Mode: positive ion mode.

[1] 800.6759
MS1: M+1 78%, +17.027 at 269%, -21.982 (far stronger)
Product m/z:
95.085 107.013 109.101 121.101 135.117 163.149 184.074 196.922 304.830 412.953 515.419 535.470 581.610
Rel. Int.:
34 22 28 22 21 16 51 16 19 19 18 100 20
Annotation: By mass alone: 135.117 C10H15+, 121.101 C9H13+, 109.101 C8H13+, 95.085 C7H11+. tR 19.9 min. Collision energy 30.

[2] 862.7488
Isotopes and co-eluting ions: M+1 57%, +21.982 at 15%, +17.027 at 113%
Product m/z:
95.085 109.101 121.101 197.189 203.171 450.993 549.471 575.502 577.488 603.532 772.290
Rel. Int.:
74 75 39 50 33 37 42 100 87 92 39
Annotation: Tentative composition C53H100NO7+. tR 19.9 min. Collision energy 30.
Fragment ions: 603.532 C39H71O4+; 575.502 C37H67O4+; 549.471 C31H65O7+; 197.189 C13H25O+; 121.101 C9H13+; 109.101 C8H13+; 95.085 C7H11+

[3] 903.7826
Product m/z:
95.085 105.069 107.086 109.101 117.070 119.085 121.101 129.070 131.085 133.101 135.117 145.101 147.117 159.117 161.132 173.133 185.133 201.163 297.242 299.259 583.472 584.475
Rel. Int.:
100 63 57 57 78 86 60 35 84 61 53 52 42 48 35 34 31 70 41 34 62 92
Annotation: Tentative composition C56H104NO7+. The spectrum may be mixed. tR 19.9 min. Collision energy 30.

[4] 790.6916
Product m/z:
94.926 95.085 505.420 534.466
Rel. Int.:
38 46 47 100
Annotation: Tentative composition C49H92NO6+. tR 19.9 min. Collision energy 30.

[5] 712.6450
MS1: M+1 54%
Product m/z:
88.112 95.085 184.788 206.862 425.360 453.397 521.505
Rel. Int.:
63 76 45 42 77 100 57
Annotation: Tentative composition C43H86NO6+. tR 19.9 min. Collision energy 30.

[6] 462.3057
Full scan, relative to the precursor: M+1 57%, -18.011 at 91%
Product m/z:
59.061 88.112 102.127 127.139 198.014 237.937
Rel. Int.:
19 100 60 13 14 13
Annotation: By mass alone: 102.127 C6H16N+, 88.112 C5H14N+, 59.061 C2H7N2+. tR 19.9 min. Collision energy 30.

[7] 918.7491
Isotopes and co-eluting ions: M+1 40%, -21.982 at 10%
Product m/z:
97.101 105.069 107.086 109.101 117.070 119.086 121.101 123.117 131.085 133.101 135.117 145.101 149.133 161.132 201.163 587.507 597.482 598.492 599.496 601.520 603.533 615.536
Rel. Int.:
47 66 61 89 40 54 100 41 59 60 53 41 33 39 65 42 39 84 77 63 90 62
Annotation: By mass alone: 161.132 C12H17+, 135.117 C10H15+, 133.101 C10H13+, 131.085 C10H11+, 123.117 C9H15+, 121.101 C9H13+, 119.086 C9H11+, 117.070 C9H9+, 109.101 C8H13+, 107.086 C8H11+, 105.069 C8H9+, 97.101 C7H13+. tR 19.9 min. Collision energy 30.

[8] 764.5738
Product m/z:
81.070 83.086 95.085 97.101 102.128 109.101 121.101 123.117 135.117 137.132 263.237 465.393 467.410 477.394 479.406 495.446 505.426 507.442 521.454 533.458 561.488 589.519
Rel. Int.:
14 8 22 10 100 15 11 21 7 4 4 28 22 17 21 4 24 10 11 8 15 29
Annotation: By mass alone: 123.117 C9H15+, 121.101 C9H13+, 109.101 C8H13+, 102.128 C6H16N+, 97.101 C7H13+, 95.085 C7H11+, 83.086 C6H11+, 81.070 C6H9+. The spectrum may be mixed. tR 19.9 min. Collision energy 30.

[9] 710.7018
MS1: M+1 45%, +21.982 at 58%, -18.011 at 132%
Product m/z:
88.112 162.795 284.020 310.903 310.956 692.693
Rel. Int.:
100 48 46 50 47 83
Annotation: Tentative composition C45H92NO4+. Some main peaks are unassigned, so the spectrum may be mixed. tR 19.9 min. Collision energy 30.

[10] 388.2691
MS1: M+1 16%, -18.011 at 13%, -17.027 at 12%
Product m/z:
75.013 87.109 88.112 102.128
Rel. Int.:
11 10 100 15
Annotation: Tentative composition C20H38NO6+. A better scan would help confirm this. tR 19.9 min. Collision energy 30.
Fragment ions: 102.128 C6H16N+; 88.112 C5H14N+

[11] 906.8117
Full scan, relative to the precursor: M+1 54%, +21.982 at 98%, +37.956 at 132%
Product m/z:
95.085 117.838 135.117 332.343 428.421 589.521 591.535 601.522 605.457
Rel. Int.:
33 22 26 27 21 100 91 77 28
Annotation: Composition C56H108NO7+; not identified further. A better scan would help confirm this. tR 19.9 min. Collision energy 30.

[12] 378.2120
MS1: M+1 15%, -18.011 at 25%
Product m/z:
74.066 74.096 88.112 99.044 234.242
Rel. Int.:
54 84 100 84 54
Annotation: Tentative composition C17H32NO8+. tR 19.9 min. Collision energy 30.
Fragment ions: 99.044 C5H7O2+; 88.112 C5H14N+; 74.096 C4H12N+

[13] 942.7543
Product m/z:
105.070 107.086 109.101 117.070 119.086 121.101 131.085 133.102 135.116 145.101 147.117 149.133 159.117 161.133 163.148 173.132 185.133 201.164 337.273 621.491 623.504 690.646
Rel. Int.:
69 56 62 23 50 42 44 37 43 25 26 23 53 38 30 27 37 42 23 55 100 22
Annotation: Tentative composition C61H100NO6+. The spectrum may be mixed. tR 19.9 min. Collision energy 30.
Fragment ions: 623.504 C41H67O4+; 337.273 C21H37O3+; 201.164 C15H21+; 185.133 C14H17+; 173.132 C13H17+; 163.148 C12H19+; 159.117 C12H15+; 149.133 C11H17+; 147.117 C11H15+; 145.101 C11H13+; 135.116 C10H15+; 133.102 C10H13+; 131.085 C10H11+; 121.101 C9H13+; 119.086 C9H11+; 117.070 C9H9+; 109.101 C8H13+; 107.086 C8H11+; 105.070 C8H9+

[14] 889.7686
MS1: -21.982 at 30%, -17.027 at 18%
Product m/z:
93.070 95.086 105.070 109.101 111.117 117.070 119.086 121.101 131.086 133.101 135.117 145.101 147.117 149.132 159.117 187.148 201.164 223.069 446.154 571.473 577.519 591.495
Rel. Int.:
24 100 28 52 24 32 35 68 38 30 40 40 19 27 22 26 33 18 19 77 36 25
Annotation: By mass alone: 149.132 C11H17+, 147.117 C11H15+, 145.101 C11H13+, 133.101 C10H13+, 131.086 C10H11+, 119.086 C9H11+, 117.070 C9H9+, 111.117 C8H15+, 105.070 C8H9+, 95.086 C7H11+, 93.070 C7H9+. tR 19.9 min. Collision energy 30.

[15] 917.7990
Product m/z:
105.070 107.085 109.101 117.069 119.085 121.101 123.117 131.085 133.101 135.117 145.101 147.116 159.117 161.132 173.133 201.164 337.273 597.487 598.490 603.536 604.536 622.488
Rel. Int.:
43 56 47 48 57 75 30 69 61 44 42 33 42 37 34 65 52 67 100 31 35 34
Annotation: Tentative composition C57H106NO7+. The selected precursor is its M+1 isotope peak. The spectrum may be mixed. tR 19.9 min. Collision energy 30.

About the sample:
MS platform: Thermo Orbitrap ID-X Tribrid
Run type: pooled QC
Method: positive mode lipidomics, C18
Run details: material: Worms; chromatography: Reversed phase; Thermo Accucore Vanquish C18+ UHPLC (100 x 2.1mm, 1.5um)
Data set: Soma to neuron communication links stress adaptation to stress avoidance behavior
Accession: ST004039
